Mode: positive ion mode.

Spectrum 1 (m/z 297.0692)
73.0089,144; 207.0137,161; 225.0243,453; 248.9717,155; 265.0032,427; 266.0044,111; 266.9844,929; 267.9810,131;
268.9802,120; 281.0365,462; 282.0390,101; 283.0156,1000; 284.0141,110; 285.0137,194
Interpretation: Reads as metal adduct ion. RT = 5.3 min

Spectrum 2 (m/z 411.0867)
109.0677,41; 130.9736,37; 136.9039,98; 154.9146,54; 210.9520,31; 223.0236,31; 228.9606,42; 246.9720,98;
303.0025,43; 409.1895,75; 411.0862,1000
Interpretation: Reads as inorganic or metal-containing ion. RT = 5.3 min

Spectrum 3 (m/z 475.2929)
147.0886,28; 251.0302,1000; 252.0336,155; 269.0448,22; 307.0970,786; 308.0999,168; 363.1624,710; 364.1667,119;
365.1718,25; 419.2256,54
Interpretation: Ion formula probably C26H35N8O+. Another ion of the same compound would help confirm this. Some main peaks are unassigned, so the spectrum may be mixed. RT = 5.7 min

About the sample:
MS platform: impact HD
Preparation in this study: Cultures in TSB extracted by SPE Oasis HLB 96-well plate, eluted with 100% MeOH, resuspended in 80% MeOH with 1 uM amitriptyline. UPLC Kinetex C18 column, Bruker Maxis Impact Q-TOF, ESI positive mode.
Sample metadata: run type: pooled QC
Project: Human Skin Microbiome Isolates
Keywords: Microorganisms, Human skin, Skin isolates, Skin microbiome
